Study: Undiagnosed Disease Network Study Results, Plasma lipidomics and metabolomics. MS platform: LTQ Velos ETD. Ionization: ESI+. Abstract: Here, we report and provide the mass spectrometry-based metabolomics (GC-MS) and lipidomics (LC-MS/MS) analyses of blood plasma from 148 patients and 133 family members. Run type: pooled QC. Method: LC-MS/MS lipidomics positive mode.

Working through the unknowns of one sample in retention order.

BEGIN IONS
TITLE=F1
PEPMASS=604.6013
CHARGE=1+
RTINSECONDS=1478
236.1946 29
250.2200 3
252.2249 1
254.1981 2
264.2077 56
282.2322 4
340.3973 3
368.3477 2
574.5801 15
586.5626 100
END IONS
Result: Ion formula C40H78NO2+; adduct and structure open. This scan alone may not settle the call.

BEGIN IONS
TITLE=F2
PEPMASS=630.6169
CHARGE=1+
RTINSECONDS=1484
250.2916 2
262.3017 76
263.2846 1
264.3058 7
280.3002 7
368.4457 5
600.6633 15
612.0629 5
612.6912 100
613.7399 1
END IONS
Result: Best ion formula, uncertain: C42H80NO2+. This scan alone may not settle the call. Some main peaks are unassigned, so the spectrum may be mixed.

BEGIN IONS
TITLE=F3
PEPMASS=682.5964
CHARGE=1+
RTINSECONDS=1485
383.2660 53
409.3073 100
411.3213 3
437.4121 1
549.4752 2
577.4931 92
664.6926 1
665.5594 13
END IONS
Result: Best ion formula, uncertain: C41H80NO6+. This scan alone may not settle the call. Some main peaks are unassigned, so the spectrum may be mixed.

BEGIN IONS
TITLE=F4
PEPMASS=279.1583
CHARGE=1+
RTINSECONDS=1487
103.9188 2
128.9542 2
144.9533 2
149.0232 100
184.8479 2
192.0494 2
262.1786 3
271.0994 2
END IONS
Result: C16H23O4+; most likely C16H22O4 as [M+H]+. No structure assigned.
Peaks: 149.0232 C8H5O3+
Candidates for C16H22O4 [M+H]+, with the chance of each: Dibutyl phthalate, CCCCOC(=O)c1ccccc1C(=O)OCCCC, p=30%; Diisobutyl phthalate, CC(C)COC(=O)c1ccccc1C(=O)OCC(C)C, p=11%; MEHP, CCCCC(CC)COC(=O)c1ccccc1C(=O)O, p=7%; Octyl hydrogen phthalate, CCCCCCCCOC(=O)c1ccccc1C(=O)O, p=5%; not listed, p=47%

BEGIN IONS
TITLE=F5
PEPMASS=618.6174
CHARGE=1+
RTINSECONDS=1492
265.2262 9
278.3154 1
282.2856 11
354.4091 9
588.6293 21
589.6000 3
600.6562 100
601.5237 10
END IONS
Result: Best ion formula, uncertain: C41H80NO2+. Some main peaks are unassigned, so the spectrum may be mixed.

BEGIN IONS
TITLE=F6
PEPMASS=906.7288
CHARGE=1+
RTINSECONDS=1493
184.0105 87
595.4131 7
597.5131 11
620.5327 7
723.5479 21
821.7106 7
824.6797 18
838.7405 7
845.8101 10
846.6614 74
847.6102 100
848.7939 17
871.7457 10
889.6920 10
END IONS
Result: Best ion formula, uncertain: C54H101NO7P+. This scan alone may not settle the call. Some main peaks are unassigned, so the spectrum may be mixed.

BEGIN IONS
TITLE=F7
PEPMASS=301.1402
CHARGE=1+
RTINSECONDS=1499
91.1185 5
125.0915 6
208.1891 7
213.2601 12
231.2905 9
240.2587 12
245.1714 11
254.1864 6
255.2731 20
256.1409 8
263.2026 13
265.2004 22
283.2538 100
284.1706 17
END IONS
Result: Best ion formula, uncertain: C16H22NaO4+. This scan alone may not settle the call. Some main peaks are unassigned, so the spectrum may be mixed.

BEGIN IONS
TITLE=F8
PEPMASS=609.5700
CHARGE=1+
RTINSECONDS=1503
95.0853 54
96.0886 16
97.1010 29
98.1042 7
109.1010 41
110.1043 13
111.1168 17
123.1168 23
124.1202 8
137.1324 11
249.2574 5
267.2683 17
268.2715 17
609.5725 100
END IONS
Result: Best ion formula, uncertain: C39H75O4+. What was isolated is the M+2 isotope of that ion.

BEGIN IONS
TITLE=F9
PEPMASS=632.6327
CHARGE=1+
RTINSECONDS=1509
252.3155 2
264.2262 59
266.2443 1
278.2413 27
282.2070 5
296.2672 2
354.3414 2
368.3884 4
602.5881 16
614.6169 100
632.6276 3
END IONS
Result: Ion formula C42H82NO2+; adduct and structure open. This scan alone may not settle the call.

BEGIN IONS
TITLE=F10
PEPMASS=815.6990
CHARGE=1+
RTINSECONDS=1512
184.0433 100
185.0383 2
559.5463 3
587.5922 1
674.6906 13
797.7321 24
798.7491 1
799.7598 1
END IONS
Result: Likely the lipid PE-Cer 45:1;O2 (C47H95N2O6P, [M+H]+).

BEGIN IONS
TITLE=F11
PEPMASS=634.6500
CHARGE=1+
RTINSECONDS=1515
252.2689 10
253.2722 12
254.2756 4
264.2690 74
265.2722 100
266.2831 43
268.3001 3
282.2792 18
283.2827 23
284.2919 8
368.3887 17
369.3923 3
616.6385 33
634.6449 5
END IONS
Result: Best ion formula, uncertain: C42H84NO2+.
Peaks: 252.2689 C17H34N+; 264.2690 C18H34N+; 266.2831 C18H36N+; 282.2792 C18H36NO+; 368.3887 C24H50NO+; 616.6385 C42H82NO+ loss of H2O; 634.6449 precursor
Candidates for C42H83NO2 [M+H]+, with the chance of each: N-[(E,2S,3R)-3-hydroxyoctadec-4-en-2-yl]tetracosanamide, CCCCCCCCCCCCCC=CC(O)C(C)NC(=O)CCCCCCCCCCCCCCCCCCCCCCC, p=12%; CCCCCCCCCCCCCC=CC(O)CCNC(=O)CCCCCCCCCCCCCCCCCCCCCCC (in silico), p=5%; CCCCCCCCCCCCCC=CCC(CO)NC(=O)CCCCCCCCCCCCCCCCCCCCCCC (in silico), p=3%; not listed, p=80%

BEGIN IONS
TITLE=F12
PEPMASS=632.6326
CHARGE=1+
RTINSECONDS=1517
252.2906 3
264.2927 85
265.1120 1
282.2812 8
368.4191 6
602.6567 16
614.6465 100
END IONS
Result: Ion formula C42H82NO2+; adduct and structure open. This scan alone may not settle the call. Some main peaks are unassigned, so the spectrum may be mixed.

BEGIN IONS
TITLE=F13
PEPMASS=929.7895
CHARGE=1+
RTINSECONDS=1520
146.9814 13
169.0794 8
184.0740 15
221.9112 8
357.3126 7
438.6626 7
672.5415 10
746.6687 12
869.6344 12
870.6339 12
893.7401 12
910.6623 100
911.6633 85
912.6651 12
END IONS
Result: Best ion formula, uncertain: C57H105N2O7+. Another ion of the same compound would help confirm this.

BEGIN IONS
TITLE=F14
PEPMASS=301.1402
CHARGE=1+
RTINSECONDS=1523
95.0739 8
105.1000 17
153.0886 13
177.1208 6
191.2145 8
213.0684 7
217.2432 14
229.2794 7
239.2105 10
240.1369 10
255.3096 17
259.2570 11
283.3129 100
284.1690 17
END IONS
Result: Best ion formula, uncertain: C16H22NaO4+. This scan alone may not settle the call. Some main peaks are unassigned, so the spectrum may be mixed.

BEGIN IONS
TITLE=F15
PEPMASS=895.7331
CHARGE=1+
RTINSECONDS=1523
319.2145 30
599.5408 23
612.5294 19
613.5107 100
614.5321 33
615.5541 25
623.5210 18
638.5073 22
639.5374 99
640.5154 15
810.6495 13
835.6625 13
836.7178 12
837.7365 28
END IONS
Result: Best ion formula, uncertain: C55H100NaO7+. This scan alone may not settle the call.

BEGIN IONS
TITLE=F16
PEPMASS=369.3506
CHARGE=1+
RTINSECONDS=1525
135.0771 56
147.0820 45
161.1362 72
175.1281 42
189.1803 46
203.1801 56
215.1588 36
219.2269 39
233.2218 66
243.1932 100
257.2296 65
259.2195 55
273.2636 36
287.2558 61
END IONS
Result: Best ion formula, uncertain: C27H45+. This scan alone may not settle the call. Some main peaks are unassigned, so the spectrum may be mixed.

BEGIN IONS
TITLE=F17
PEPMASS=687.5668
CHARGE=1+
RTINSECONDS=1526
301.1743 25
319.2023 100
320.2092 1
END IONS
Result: Best ion formula, uncertain: C45H76NaO3+. This scan alone may not settle the call.
Peaks: 319.2023 C21H28NaO+

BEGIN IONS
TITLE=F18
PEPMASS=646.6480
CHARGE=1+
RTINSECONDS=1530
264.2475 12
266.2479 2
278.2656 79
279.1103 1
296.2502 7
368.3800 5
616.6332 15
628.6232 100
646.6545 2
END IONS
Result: Ion formula C43H84NO2+; adduct and structure open. This scan alone may not settle the call. Some main peaks are unassigned, so the spectrum may be mixed.

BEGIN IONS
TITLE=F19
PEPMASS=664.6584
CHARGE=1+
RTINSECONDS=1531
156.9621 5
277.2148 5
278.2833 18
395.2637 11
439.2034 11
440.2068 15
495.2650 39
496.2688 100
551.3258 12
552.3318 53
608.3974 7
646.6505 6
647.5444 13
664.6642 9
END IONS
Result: Best ion formula, uncertain: C43H86NO3+. Some main peaks are unassigned, so the spectrum may be mixed.

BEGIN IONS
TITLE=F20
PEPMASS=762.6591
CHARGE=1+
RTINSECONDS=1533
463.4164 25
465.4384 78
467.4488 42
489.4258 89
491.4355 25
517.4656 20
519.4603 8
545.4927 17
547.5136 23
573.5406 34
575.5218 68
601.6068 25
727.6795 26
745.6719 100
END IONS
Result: Best ion formula, uncertain: C47H88NO6+. This scan alone may not settle the call.

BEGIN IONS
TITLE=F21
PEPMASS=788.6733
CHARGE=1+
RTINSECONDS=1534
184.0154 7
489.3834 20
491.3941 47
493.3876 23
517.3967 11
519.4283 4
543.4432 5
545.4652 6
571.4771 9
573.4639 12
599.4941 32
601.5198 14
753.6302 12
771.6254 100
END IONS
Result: Ion formula C49H90NO6+; adduct and structure open. This scan alone may not settle the call.

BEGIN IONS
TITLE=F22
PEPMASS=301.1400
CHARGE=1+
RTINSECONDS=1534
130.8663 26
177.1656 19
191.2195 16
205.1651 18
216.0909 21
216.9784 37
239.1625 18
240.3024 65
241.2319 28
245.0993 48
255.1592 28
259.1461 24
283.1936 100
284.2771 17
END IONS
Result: Best ion formula, uncertain: C16H22NaO4+. This scan alone may not settle the call. Some main peaks are unassigned, so the spectrum may be mixed.

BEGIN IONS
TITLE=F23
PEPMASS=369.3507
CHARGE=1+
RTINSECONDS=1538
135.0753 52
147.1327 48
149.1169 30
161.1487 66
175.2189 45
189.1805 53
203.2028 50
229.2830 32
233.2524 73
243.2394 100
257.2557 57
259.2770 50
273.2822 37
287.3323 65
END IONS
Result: Ion formula C27H45+; adduct and structure open. This scan alone may not settle the call. Some main peaks are unassigned, so the spectrum may be mixed.

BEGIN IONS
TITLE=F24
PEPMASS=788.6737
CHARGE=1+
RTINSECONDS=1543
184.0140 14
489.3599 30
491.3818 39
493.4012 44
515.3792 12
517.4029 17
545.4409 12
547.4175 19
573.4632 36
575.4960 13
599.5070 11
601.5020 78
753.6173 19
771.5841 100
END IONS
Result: Best ion formula, uncertain: C49H90NO6+. Some main peaks are unassigned, so the spectrum may be mixed.

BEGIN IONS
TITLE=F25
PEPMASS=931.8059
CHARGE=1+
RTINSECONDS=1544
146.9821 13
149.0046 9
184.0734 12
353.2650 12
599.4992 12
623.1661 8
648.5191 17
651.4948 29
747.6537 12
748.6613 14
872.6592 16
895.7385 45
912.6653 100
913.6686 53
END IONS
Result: Best ion formula, uncertain: C57H107N2O7+. Another ion of the same compound would help confirm this.

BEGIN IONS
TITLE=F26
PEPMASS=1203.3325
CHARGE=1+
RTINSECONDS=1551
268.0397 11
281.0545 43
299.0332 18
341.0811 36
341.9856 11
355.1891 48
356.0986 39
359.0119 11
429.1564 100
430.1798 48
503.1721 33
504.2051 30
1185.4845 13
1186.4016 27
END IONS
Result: Reads as siloxane background ion. This scan alone may not settle the call.

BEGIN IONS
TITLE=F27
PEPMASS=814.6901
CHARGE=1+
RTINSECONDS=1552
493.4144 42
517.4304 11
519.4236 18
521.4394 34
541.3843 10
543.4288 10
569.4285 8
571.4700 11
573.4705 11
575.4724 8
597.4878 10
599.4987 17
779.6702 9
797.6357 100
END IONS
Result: Best ion formula, uncertain: C51H92NO6+.

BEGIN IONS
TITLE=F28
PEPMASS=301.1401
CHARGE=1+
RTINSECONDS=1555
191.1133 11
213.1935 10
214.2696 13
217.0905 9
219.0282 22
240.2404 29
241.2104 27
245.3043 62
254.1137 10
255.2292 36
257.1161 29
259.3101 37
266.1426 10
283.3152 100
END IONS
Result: Best ion formula, uncertain: C16H22NaO4+. This scan alone may not settle the call. Some main peaks are unassigned, so the spectrum may be mixed.

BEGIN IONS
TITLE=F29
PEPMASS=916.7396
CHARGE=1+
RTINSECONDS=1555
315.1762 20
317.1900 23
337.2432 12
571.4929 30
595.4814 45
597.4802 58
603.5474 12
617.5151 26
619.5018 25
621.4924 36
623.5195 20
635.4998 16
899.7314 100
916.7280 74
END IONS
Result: Best ion formula, uncertain: C59H98NO6+. This scan alone may not settle the call.
Peaks: 317.1900 C23H25O+; 571.4929 C34H67O6+; 595.4814 C35H65NO6+•; 603.5474 C43H71O+; 617.5151 C39H69O5+; 623.5195 C45H67O+; 899.7314 C59H97NO5+•; 916.7280 precursor
